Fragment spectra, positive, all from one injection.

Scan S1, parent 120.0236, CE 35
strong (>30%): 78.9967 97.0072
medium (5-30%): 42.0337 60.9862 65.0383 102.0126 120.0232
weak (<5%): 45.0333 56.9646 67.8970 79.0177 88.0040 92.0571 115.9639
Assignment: Neutral losses: H2O to 102.0126. Small ions: 42.0337 C2H4N+. tR 0.2 min.

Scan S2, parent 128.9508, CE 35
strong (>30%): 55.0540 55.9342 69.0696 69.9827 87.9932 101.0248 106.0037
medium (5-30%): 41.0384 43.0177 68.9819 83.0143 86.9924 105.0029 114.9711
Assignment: Ion formula probably C2H3Cl2O2+. This spectrum alone may not be enough to confirm it. Much of the strong signal is not assigned to this ion. tR 0.8 min.

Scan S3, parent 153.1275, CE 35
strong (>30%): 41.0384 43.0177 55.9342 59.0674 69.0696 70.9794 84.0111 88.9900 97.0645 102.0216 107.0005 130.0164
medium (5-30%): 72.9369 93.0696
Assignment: Ion formula C10H17O+; adduct and structure open. Much of the strong signal is not assigned to this ion. The spectrum may be mixed. tR 0.8 min.

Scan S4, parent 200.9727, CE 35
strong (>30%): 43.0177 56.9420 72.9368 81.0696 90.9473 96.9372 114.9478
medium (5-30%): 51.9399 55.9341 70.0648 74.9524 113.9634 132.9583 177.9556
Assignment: Reads as inorganic or metal-containing ion. tR 0.9 min.

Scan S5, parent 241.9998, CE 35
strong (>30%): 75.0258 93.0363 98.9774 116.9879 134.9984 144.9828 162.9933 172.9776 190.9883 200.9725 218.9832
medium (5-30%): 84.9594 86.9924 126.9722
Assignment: Unassigned. tR 0.9 min.

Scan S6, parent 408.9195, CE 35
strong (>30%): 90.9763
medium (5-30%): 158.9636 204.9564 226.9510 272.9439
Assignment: Reads as inorganic or metal-containing ion. tR 0.9 min.

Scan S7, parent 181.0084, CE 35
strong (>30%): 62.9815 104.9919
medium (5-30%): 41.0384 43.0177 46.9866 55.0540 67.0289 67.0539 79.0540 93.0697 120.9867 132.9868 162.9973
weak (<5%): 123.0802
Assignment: Reads as inorganic or metal-containing ion. tR 1.1 min.

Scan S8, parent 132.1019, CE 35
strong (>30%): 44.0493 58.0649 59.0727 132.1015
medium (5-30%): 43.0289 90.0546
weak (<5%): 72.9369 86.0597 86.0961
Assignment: Ion formula C6H14NO2+; adduct and structure open. This scan alone may not settle the call. tR 1.2 min.
Peaks:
132.1015 C6H14NO2+ (precursor)
90.0546 C3H8NO2+ loss of C3H6
58.0649 C3H8N+ loss of C3H6O2
44.0493 C2H6N+ loss of C4H8O2
Candidates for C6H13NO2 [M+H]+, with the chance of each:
Alanine betaine, CC(C(=O)[O-])[N+](C)(C)C 10%
not listed 90%

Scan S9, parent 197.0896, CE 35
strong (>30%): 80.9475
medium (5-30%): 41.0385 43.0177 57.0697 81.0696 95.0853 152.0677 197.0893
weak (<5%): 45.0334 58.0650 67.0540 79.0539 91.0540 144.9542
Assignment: Ion formula C7H14N2NaO3+; adduct and structure open. Another ion of the same compound would help confirm this. Much of the strong signal is not assigned to this ion. tR 1.2 min.

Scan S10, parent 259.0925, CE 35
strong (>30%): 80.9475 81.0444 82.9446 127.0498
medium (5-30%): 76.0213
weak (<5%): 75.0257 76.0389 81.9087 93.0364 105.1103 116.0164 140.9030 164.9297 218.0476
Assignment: Ion formula probably C10H15N2O6+. Another ion of the same compound would help confirm this. tR 1.2 min.
Peaks:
127.0498 C5H7N2O2+ loss of C5H8O4
81.0444 C4H5N2+ loss of C6H10O6

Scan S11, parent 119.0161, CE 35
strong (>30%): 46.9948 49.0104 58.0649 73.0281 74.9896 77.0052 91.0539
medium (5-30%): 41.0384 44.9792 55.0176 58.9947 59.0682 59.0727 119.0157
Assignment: Neutral losses: C2H2O to 77.0052, C2H4O2 to 58.9947. Small ions: 73.0281 C3H5O2+, 55.0176 C3H3O+, 41.0384 C3H5+. tR 1.2 min.

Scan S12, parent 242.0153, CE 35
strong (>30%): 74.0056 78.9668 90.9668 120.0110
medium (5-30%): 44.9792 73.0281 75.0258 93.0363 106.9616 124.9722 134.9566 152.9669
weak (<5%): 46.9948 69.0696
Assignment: Likely 3-Mercaptolactate-cysteine disulfide, NC(CSSCC(O)C(=O)O)C(=O)O (C6H11NO5S2, [M+H]+). tR 1.3 min.
Peaks:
152.9669 C3H5O3S2+ loss of C3H7NO2
134.9566 C3H3O2S2+ loss of C3H9NO3
124.9722 C2H5O2S2+ loss of C4H7NO3
120.0110 C3H6NO2S+ loss of C3H6O3S
106.9616 C2H3OS2+ loss of C4H9NO4
93.0363 C3H9OS+ loss of C3H3NO4S
90.9668 C2H3S2+ loss of C4H9NO5
78.9668 CH3S2+ loss of C5H9NO5
75.0258 C3H7S+ loss of C3H5NO5S
74.0056 C2H4NS+ loss of C4H8O5S
73.0281 C3H5O2+ loss of C3H7NO3S2
46.9948 CH3S+ loss of C5H9NO5S
44.9792 CHS+ loss of C5H11NO5S
Candidates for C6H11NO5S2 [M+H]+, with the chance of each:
3-Mercaptolactate-cysteine disulfide, NC(CSSCC(O)C(=O)O)C(=O)O 71%
not listed 29%

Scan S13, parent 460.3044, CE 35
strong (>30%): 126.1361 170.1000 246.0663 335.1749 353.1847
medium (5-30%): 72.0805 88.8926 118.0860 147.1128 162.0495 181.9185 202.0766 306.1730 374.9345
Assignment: Small ions: 147.1128 C6H15N2O2+, 118.0860 C5H12NO2+, 72.0805 C4H10N+. tR 1.4 min.

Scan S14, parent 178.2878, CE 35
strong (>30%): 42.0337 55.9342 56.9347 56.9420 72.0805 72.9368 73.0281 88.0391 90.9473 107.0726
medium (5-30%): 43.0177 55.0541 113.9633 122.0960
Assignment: Unassigned. tR 1.4 min.

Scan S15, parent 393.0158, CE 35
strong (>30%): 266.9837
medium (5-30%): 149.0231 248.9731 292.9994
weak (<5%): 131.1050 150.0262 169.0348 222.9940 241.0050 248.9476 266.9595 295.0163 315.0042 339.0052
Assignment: Candidate ion formulas, none certain: C10H9N4O13+ 0.78. The first would be C10H8N4O13 as [M+H]+. Under C10H9N4O13+: main product ions: 292.9994 C6H5N4O10+, 266.9837 C4H3N4O10+, 248.9731 C4HN4O9+, 149.0231 C8H5O3+. tR 1.5 min.

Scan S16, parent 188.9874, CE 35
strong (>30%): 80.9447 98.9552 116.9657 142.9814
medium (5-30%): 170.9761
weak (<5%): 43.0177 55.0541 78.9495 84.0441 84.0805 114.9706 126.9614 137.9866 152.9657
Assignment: Reads as inorganic or metal-containing ion. tR 1.6 min.

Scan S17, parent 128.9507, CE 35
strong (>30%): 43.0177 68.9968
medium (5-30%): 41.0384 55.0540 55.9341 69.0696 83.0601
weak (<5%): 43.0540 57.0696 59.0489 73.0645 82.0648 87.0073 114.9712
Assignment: Ion formula probably C2H3Cl2O2+. This spectrum alone may not be enough to confirm it. Much of the strong signal is not assigned to this ion. The spectrum may be mixed. tR 1.6 min.

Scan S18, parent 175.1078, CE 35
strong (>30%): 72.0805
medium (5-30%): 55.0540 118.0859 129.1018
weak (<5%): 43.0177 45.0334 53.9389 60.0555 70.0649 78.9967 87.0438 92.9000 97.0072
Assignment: Tentatively Gly-Val, CC(C)C(NC(=O)CN)C(=O)O or a related isomer (C7H14N2O3, [M+H]+). tR 1.8 min.
Peaks:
129.1018 C6H13N2O+ loss of CH2O2
118.0859 C5H12NO2+ loss of C2H3NO
72.0805 C4H10N+ loss of C3H5NO3
70.0649 C4H8N+ loss of C3H7NO3
55.0540 C4H7+ loss of C3H8N2O3
Candidates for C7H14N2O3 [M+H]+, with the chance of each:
Gly-Val, CC(C)C(NC(=O)CN)C(=O)O 56%
Glycylnorvaline, CCCC(NC(=O)CN)C(=O)O 4%
not listed 40%

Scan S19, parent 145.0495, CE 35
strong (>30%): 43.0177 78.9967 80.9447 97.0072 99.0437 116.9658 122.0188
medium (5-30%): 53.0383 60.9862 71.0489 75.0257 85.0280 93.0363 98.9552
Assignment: Ion formula C6H9O4+; adduct and structure open. Much of the strong signal is not assigned to this ion. The spectrum may be mixed. tR 1.9 min.

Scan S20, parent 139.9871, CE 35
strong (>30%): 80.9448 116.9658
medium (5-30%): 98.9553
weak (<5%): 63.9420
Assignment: Reads as inorganic or metal-containing ion. The spectrum may be mixed. tR 1.9 min.

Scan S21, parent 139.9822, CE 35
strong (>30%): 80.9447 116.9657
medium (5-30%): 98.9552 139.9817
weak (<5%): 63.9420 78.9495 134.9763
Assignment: Reads as inorganic or metal-containing ion. tR 1.9 min.

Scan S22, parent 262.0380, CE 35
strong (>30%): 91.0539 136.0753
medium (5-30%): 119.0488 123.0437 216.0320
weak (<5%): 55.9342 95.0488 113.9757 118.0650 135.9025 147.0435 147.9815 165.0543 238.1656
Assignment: Likely tyrosine O-sulfate, NC(Cc1ccc(OS(=O)(=O)O)cc1)C(=O)O (C9H11NO6S, [M+H]+). tR 2.0 min.
Peaks:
216.0320 C8H10NO4S+ loss of CH2O2
136.0753 C8H10NO+ tyrosine immonium
123.0437 C7H7O2+ loss of C2H5NO4S
119.0488 C8H7O+ loss of CH5NO5S
95.0488 C6H7O+ loss of C3H5NO5S
91.0539 C7H7+ benzyl/tropylium
Candidates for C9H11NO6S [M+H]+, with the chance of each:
tyrosine O-sulfate, NC(Cc1ccc(OS(=O)(=O)O)cc1)C(=O)O 75%
not listed 25%

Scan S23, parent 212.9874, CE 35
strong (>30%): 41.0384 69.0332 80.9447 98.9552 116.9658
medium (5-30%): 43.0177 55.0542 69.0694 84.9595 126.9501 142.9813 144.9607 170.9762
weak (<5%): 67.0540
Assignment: Neutral losses: C2H2O to 170.9762, C5H8O4 to 80.9447. tR 2.0 min.

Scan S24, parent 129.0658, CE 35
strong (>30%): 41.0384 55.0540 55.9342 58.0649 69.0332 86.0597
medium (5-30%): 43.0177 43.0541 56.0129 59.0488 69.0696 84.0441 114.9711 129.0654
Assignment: [M+H]+ of C5H8N2O2; best candidate, uncertain: 5,6-dihydro thymine, CC1CNC(=O)NC1=O. The spectrum may be mixed. tR 2.3 min.
Peaks:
129.0654 C5H9N2O2+ (precursor)
86.0597 C4H8NO+ loss of HNCO
84.0441 C4H6NO+ loss of CH3NO
69.0332 C4H5O+ loss of CH4N2O
59.0488 C3H7O+ loss of C2H2N2O
58.0649 C3H8N+ loss of C2HNO2
56.0129 C2H2NO+ loss of C3H7NO
55.0540 C4H7+ loss of CH2N2O2
43.0541 C3H7+ loss of C2H2N2O2
43.0177 C2H3O+ loss of C3H6N2O
41.0384 C3H5+ loss of C2H4N2O2
Candidates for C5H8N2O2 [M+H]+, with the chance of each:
5,6-dihydro thymine, CC1CNC(=O)NC1=O 56%
4-methyldiazinane-3,6-dione, CC1CC(=O)NNC1=O 5%
CC1COC(N)=NC1=O (in silico) 4%
not listed 35%

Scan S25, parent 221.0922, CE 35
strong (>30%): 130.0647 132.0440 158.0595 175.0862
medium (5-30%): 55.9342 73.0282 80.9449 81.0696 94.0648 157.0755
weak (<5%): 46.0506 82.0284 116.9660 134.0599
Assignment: [M+H]+ of C11H12N2O3; best candidate, uncertain: Oxindolylalanine, NC(CC1C(=O)Nc2ccccc21)C(=O)O. tR 2.6 min.
Peaks:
175.0862 C10H11N2O+ loss of CH2O2
158.0595 C10H8NO+ loss of CH5NO2
157.0755 C10H9N2+ loss of CH2O2 + H2O
134.0599 C8H8NO+ loss of C3H5NO2
132.0440 C8H6NO+ loss of C3H7NO2
130.0647 C9H8N+ loss of C2H5NO3
94.0648 C6H8N+ loss of C5H5NO3
82.0284 C4H4NO+ loss of C7H9NO2
81.0696 C6H9+ loss of C5H4N2O3
73.0282 C3H5O2+ loss of C8H8N2O
Candidates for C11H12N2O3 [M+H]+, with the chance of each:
Oxindolylalanine, NC(CC1C(=O)Nc2ccccc21)C(=O)O 55%
O=C(O)C1CC2c3ccccc3NOC2N1 6%
O=C(O)C1CC2(O)c3ccccc3NC2N1 5%
not listed 34%

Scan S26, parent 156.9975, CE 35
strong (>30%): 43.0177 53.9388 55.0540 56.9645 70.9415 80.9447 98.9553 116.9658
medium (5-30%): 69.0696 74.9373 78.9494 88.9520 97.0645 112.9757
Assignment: Reads as inorganic or metal-containing ion. The spectrum may be mixed. tR 2.6 min.

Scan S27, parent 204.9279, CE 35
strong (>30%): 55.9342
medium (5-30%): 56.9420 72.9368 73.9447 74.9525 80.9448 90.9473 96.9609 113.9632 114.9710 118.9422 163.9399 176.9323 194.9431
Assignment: Reads as inorganic or metal-containing ion. tR 2.9 min.

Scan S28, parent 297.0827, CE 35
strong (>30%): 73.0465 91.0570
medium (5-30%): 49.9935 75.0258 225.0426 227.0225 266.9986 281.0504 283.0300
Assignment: Likely iron adduct ion: FeC10H25O4S+. tR 3.4 min.

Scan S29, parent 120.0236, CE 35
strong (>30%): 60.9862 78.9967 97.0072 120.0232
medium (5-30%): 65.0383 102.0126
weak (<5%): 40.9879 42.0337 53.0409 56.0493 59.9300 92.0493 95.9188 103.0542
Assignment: Neutral losses: H2O to 102.0126. tR 3.6 min.

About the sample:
Species: Homo sapiens
Acquired on: Thermo Orbitrap Fusion Lumos Tribrid
Material: bone marrow serum
Time: day 28 after CAR T infusion
Method: reversed-phase positive
Clinical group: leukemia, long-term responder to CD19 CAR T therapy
Treatment: CD19 CAR T cell therapy
Sample metadata: sample source: Bone marrow serum
Dataset: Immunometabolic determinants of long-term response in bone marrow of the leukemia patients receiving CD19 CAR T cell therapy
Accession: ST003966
